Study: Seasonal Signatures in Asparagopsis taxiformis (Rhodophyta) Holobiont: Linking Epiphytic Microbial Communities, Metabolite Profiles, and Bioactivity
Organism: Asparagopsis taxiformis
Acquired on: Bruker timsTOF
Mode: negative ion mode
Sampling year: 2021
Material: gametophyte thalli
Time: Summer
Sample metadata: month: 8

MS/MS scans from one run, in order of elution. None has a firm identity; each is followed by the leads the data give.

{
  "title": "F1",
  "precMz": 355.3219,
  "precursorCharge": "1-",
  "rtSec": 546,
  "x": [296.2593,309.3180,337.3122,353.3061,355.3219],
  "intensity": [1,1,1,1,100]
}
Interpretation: Ion formula C22H43O3-; adduct and structure open. A better scan would help confirm this.

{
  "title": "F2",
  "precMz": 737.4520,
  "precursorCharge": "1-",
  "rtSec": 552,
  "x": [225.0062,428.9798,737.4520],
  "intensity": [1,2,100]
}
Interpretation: Best ion formula, uncertain: C37H69O12S-. A better scan would help confirm this.

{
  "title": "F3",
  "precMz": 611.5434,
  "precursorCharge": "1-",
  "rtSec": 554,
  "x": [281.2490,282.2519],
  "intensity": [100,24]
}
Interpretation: Tentative formulas, best first: C41H71O3-, score 0.18.

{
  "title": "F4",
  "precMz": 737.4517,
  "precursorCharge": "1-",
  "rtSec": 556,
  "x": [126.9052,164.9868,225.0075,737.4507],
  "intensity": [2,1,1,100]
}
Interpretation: Best ion formula, uncertain: C37H69O12S-. A better scan would help confirm this. Confidence 0.81.
Peaks:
  737.4507 = C37H69O12S- precursor
  225.0075 = C6H9O7S-
  164.9868 = C4H5O5S-

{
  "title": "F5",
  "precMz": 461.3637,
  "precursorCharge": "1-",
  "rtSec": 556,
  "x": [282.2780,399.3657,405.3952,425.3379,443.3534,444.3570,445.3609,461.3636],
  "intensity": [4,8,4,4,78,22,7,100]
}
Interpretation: Likely formula C29H50O4 ([M-H]-, ion C29H49O4-). A better scan would help confirm this. Confidence 0.71.
Peaks:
  461.3636 = C29H49O4- precursor
  443.3534 = C29H47O3- (loss of H2O)

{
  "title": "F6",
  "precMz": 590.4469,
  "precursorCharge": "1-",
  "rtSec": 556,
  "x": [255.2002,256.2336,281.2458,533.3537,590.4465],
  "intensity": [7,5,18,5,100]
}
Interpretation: Ion formula C32H64NO6S-; adduct and structure open. A better scan would help confirm this. The spectrum may be mixed.

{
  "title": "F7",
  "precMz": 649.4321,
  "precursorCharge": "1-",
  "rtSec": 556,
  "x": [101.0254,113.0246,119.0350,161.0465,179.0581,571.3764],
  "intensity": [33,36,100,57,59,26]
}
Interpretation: Ion formula C37H61O9-; adduct and structure open. A better scan would help confirm this. Confidence 0.91.
Peaks:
  161.0465 = C6H9O5-
  119.0350 = C4H7O4-
  113.0246 = C5H5O3-
  101.0254 = C4H5O3-

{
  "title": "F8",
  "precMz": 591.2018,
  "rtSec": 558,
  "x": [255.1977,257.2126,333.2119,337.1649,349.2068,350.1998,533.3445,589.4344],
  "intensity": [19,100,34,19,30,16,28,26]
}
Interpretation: Tentative formulas, best first: C28H35N2O10S-, score 0.27.

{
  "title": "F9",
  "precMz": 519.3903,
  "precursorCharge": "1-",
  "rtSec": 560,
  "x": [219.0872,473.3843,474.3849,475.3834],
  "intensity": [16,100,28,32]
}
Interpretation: Best ion formula, uncertain: C28H55O8-. Confidence 0.72.
Peaks:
  473.3843 = C27H53O6- (loss of CH2O2)
  219.0872 = C9H15O6-

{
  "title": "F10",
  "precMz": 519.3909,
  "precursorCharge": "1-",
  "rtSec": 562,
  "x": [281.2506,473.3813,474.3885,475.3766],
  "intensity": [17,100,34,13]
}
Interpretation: Ion formula C28H55O8-; adduct and structure open. A better scan would help confirm this.

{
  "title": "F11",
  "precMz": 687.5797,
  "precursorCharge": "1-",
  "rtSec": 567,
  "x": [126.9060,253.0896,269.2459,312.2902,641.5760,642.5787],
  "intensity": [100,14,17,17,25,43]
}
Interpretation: Best ion formula, uncertain: C40H79O8-. A better scan would help confirm this. Some main peaks are unassigned, so the spectrum may be mixed.

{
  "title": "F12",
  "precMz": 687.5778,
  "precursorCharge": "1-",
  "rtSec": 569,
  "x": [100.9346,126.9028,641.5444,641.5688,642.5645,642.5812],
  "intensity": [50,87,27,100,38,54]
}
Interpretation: Best ion formula, uncertain: C40H79O8-. A better scan would help confirm this. Some main peaks are unassigned, so the spectrum may be mixed.

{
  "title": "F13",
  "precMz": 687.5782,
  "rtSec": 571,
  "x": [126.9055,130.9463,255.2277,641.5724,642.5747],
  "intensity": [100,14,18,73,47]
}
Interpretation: Best ion formula, uncertain: C40H79O8-. A better scan would help confirm this. Some main peaks are unassigned, so the spectrum may be mixed.

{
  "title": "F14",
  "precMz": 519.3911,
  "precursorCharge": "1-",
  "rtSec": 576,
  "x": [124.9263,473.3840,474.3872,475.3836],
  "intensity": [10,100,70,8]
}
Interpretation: Ion formula C28H55O8-; adduct and structure open. A better scan would help confirm this. Confidence 0.92.
Peaks:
  473.3840 = C27H53O6- (loss of CH2O2)

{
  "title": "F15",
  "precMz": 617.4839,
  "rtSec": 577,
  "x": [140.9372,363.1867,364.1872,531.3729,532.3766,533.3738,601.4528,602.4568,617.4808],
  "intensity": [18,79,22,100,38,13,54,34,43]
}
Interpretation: Tentative formulas, best first: C44H61N2-, score 0.08.

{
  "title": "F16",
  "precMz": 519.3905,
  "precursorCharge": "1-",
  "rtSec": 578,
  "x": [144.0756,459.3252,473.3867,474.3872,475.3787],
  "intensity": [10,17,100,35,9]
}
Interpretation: Ion formula C28H55O8-; adduct and structure open. A better scan would help confirm this. Confidence 0.95.
Peaks:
  473.3867 = C27H53O6- (loss of CH2O2)
